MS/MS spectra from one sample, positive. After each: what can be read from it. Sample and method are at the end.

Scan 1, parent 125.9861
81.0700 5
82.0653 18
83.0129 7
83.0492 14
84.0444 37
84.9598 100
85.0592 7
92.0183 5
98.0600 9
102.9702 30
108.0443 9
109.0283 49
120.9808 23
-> Likely calcium adduct ion: CaC3H4NO2+. RT = 3.0 min

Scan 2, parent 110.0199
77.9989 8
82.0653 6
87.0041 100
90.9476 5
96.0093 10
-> Likely magnesium adduct ion: MgC2H4N3O+. This scan alone may not settle the call. RT = 2.3 min

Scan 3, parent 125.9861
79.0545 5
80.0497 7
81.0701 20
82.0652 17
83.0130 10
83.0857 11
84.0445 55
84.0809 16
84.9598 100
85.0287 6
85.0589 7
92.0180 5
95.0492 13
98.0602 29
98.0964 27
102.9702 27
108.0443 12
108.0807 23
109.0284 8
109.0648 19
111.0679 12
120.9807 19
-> No confident match or formula. RT = 3.4 min

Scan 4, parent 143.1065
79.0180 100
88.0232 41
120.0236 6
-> Composition C8H15O2+; not identified further. This scan alone may not settle the call. Some main peaks are unassigned, so the spectrum may be mixed. RT = 2.4 min

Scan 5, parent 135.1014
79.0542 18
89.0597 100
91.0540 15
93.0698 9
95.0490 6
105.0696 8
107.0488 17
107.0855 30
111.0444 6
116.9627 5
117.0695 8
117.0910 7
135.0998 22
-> [M+H]+ of C6H14O3; best candidate, uncertain: 2-(2-Ethoxyethoxy)ethanol, CCOCCOCCO. Likely class: Organooxygen compounds. RT = 2.3 min.
Assigned peaks: m/z 117.0910 C6H13O2+ (loss of H2O); m/z 89.0597 C4H9O2+ (loss of C2H6O)
Candidates for C6H14O3 [M+H]+, with the chance of each: 2-(2-Ethoxyethoxy)ethanol, CCOCCOCCO: 0.68; other: 0.32

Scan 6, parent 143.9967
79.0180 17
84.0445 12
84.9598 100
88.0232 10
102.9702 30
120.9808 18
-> Likely calcium adduct ion: CaC3H6NO3+. RT = 1.8 min

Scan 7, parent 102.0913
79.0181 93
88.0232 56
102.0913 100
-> Tentative composition C5H12NO+. Some main peaks are unassigned, so the spectrum may be mixed. RT = 2.8 min

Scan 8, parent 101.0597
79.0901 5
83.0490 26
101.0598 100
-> Ion C5H9O2+, likely [M+H]+ of C5H8O2; structure open. This scan alone may not settle the call. RT = 2.0 min.
Assigned peaks: m/z 101.0598 C5H9O2+ precursor; m/z 83.0490 C5H7O+ (loss of H2O)
Candidates for C5H8O2 [M+H]+, with the chance of each: Glutaraldehyde, O=CCCCC=O: 0.10; 4-pentenoic acid, C=CCCC(=O)O: 0.03; other: 0.87

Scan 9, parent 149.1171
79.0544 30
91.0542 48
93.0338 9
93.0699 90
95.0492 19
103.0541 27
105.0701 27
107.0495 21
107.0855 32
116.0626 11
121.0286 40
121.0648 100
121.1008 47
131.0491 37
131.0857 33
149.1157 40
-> No annotation. RT = 3.2 min

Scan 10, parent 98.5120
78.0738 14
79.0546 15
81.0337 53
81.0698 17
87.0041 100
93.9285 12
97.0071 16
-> Unassigned. RT = 1.7 min

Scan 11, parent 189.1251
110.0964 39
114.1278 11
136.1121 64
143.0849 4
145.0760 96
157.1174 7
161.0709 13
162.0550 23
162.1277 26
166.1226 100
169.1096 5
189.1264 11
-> Fragments with one fitting formula: 145.0760 C9H9N2+, 136.1121 C9H14N+, 114.1278 C7H16N+, 110.0964 C7H12N+. RT = 3.3 min

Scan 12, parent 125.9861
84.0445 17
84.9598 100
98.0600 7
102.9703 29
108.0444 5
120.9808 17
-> Likely calcium adduct ion: CaC3H4NO2+. RT = 2.1 min

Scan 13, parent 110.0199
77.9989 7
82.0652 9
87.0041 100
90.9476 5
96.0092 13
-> Likely magnesium adduct ion: MgC2H4N3O+. This scan alone may not settle the call. RT = 3.2 min

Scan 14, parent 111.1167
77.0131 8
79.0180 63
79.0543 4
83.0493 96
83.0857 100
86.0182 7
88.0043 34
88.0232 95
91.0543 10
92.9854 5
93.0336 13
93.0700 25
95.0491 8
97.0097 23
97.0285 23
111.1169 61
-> Composition C8H15+; not identified further. RT = 3.6 min

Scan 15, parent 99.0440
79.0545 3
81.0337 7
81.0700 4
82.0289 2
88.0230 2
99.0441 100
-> Ion C5H7O2+, likely [M+H]+ of C5H6O2; structure open. RT = 2.8 min

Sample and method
Mass spectrometer: Q Exactive
Preparation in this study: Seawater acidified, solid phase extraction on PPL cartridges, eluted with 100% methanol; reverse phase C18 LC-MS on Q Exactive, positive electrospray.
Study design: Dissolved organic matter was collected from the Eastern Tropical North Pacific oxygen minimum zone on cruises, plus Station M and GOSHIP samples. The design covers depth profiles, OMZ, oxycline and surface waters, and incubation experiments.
Sample metadata: run type: pooled QC; method: C18 reverse phase, Q Exactive, positive ESI
Title: Lab ETNP 2017 and 2018
MassIVE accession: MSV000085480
